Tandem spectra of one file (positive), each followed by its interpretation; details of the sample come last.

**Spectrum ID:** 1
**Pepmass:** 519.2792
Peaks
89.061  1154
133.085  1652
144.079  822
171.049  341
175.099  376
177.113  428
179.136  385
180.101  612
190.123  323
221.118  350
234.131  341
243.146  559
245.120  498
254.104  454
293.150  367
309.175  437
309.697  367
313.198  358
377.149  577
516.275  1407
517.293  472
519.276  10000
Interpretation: Tentative composition C25H43O11+. This scan alone may not settle the call. RT 226 s.

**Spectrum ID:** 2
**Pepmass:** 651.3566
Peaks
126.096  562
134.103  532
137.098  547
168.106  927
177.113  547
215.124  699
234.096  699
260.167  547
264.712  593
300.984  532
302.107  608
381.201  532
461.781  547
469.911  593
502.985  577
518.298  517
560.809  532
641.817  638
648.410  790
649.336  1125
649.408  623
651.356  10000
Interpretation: Tentative composition C29H56NaO14+. Another ion of the same compound would help confirm this. RT 235 s.

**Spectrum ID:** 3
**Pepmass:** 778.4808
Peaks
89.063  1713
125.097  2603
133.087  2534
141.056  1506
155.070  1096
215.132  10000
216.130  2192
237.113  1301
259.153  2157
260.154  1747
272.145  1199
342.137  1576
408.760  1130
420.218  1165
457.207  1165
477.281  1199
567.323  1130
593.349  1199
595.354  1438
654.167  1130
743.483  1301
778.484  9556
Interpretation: Ion formula C35H72NO17+; adduct and structure open. This scan alone may not settle the call. RT 241 s.

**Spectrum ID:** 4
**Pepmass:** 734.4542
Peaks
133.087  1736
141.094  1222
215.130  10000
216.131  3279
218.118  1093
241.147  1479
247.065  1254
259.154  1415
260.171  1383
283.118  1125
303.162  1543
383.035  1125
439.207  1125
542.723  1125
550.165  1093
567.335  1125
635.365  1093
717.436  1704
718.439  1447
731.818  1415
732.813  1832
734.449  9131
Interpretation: Ion formula C33H68NO16+; adduct and structure open. This scan alone may not settle the call. RT 238 s.

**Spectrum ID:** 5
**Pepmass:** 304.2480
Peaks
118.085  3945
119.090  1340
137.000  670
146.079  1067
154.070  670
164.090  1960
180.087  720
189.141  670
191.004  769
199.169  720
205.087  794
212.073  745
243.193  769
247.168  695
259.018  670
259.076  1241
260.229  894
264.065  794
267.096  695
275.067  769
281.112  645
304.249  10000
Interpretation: Tentative composition C16H34NO4+. RT 239 s.

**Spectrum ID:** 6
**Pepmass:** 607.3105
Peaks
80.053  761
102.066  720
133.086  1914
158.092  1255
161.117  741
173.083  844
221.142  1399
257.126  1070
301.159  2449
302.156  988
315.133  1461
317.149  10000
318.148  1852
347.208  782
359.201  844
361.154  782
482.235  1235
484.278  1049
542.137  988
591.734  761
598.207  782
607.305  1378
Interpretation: Likely formula C33H42N4O7 ([M+H]+, ion C33H43N4O7+). This scan alone may not settle the call. RT 229 s.
Annotated peaks: 607.305 C33H43N4O7+ (precursor) | 484.278 C27H38N3O5+ | 361.154 C22H21N2O3+ | 359.201 C25H27O2+ | 318.148 C21H20NO2+ | 317.149 C17H21N2O4+ | 315.133 C17H19N2O4+ | 301.159 C22H21O+ | 257.126 C15H17N2O2+ | 221.142 C13H19NO2+• | 173.083 C9H9N4+ | 161.117 C8H17O3+ | 158.092 C6H12N3O2+ | 102.066 C3H8N3O+
Chance of each structure for C33H42N4O7 [M+H]+: C=CC1=C(C)C(Cc2[nH]c(Cc3[nH]c(C=C4NC(=O)C(C)C4CC)c(C)c3CCC(=O)O)c(CC(O)C(=O)O)c2C)NC1=O, p=6% | C=CC1=C(C)C(Cc2[nH]c(Cc3[nH]c(C=C4NC(=O)C(C)C4CCO)c(C)c3CCC(=O)O)c(CCC(=O)O)c2C)NC1=O, p=3% | C=CC1=C(C)C(Cc2[nH]c(Cc3[nH]c(C=C4NC(=O)C(C)C4C(C)O)c(C)c3CCC(=O)O)c(CCC(=O)O)c2C)NC1=O, p=3% | CC=C1C(=O)NC(Cc2[nH]c(Cc3[nH]c(C=C4NC(=O)C(C)C4CC)c(C)c3CCC(=O)O)c(CCC(=O)O)c2C)C1=CO, p=3% | none of these, p=85%

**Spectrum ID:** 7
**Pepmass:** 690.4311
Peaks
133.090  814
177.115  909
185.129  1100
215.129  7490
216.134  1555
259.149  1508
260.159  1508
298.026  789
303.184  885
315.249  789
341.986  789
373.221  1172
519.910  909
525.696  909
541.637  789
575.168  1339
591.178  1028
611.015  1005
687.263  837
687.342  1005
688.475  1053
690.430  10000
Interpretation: Tentative composition C31H64NO15+. This scan alone may not settle the call. RT 238 s.

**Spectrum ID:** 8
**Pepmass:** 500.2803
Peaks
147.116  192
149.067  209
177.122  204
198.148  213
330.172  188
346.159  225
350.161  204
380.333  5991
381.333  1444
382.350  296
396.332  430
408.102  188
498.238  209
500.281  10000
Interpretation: Tentative composition C27H43NNaO4S+. RT 235 s.

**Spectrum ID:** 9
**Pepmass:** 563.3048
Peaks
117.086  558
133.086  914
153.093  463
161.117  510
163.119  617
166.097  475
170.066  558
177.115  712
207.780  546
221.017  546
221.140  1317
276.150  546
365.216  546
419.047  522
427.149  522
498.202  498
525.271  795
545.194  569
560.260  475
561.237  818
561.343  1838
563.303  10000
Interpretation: Tentative composition C27H47O12+. This scan alone may not settle the call. RT 230 s.

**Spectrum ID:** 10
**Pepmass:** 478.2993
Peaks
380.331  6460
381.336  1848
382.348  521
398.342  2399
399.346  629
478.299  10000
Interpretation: Tentative composition C27H44NO4S+. RT 236 s.
Annotated peaks: 478.299 C27H44NO4S+ (precursor) | 398.342 C27H44NO+ | 382.348 C27H44N+ | 380.331 C27H42N+

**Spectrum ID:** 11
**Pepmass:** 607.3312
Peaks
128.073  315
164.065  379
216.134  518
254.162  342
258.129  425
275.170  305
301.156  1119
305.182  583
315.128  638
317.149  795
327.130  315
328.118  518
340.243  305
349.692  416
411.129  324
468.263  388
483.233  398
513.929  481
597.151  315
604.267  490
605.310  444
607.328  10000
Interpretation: Tentative composition C29H51O13+. This scan alone may not settle the call. RT 233 s.

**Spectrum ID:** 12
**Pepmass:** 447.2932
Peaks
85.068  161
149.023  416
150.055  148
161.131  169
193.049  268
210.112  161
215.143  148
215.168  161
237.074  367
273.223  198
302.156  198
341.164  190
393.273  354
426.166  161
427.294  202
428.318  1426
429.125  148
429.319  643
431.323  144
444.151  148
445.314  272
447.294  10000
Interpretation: Tentative composition C21H44NaO8+. Another ion of the same compound would help confirm this. RT 243 s.

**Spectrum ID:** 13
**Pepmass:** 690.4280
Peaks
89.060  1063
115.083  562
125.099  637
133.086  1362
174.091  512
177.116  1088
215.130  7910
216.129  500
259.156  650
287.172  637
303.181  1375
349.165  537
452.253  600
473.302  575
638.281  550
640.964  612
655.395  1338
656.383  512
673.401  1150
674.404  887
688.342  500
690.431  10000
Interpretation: Mass differences fit NH3 to 673.401. By mass alone: 133.086 C6H13O3+, 89.060 C4H9O2+. No formula scored well. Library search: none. RT 237 s.

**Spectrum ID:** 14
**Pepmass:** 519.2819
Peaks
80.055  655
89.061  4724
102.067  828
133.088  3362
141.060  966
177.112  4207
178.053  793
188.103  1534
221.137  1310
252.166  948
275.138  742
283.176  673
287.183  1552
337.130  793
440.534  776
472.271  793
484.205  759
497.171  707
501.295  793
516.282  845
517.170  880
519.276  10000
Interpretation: Tentative composition C25H43O11+. This scan alone may not settle the call. RT 227 s.

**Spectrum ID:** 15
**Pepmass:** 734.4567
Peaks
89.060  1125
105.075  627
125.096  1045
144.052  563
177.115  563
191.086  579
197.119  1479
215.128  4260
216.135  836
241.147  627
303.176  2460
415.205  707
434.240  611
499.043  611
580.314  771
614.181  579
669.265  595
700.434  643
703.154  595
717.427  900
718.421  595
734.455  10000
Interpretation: Tentative composition C33H68NO16+. This scan alone may not settle the call. RT 238 s.
Annotated peaks: 734.455 C33H68NO16+ (precursor) | 718.421 C32H64NO16+ | 717.427 C33H65O16+ | 580.314 C23H50NO15+ | 215.128 C11H19O4+ | 197.119 C14H15N+• | 177.115 C11H15NO+• | 125.096 C8H13O+ | 89.060 C4H9O2+

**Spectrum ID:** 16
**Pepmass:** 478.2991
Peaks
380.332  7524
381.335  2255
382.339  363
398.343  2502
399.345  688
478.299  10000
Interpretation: Tentative composition C27H44NO4S+. RT 235 s.
Annotated peaks: 478.299 C27H44NO4S+ (precursor) | 398.343 C27H44NO+ | 380.332 C27H42N+

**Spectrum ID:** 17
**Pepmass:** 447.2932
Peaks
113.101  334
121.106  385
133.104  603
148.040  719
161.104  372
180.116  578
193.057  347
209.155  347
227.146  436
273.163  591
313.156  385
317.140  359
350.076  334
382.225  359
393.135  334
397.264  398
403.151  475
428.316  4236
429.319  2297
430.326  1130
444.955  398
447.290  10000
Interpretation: Tentative composition C21H44NaO8+. Another ion of the same compound would help confirm this. RT 241 s.

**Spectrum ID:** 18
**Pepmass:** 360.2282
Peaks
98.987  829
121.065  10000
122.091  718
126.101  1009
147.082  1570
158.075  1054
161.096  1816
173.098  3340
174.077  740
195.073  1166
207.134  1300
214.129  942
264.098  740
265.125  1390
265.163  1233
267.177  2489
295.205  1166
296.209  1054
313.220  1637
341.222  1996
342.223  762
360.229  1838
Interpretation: Tentative composition C20H30N3O3+. RT 241 s.

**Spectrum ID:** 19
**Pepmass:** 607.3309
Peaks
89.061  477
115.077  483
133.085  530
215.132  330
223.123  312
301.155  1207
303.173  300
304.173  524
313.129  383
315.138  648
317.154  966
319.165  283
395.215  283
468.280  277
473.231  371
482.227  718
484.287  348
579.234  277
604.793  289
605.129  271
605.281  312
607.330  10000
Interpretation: Tentative composition C29H51O13+. This scan alone may not settle the call. RT 232 s.

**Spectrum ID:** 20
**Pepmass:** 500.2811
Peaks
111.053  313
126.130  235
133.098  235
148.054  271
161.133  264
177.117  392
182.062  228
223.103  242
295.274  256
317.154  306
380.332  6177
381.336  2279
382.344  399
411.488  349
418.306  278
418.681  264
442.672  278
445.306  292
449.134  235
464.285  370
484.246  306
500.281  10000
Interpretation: Tentative composition C27H43NNaO4S+. Another ion of the same compound would help confirm this. RT 234 s.

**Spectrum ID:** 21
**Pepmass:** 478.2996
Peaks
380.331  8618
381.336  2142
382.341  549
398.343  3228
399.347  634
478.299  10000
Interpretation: Tentative composition C27H44NO4S+. Likely class: Steroids and steroid derivatives. RT 233 s.
Annotated peaks: 478.299 C27H44NO4S+ (precursor) | 398.343 C27H44NO+ | 380.331 C27H42N+

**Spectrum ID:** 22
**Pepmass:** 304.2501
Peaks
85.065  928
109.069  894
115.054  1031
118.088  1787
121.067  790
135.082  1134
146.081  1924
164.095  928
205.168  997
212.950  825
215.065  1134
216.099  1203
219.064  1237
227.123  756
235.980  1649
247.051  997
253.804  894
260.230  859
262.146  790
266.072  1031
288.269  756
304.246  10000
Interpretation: Tentative composition C16H34NO4+. This scan alone may not settle the call. RT 239 s.

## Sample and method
Sample origin: Homo sapiens
Mass spectrometer: maXis
Study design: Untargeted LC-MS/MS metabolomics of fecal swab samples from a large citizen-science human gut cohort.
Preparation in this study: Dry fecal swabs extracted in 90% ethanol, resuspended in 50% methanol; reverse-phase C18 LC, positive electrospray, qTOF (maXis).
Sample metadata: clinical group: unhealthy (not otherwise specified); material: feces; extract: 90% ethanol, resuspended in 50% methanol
Data set: AmericanGut3K dataset
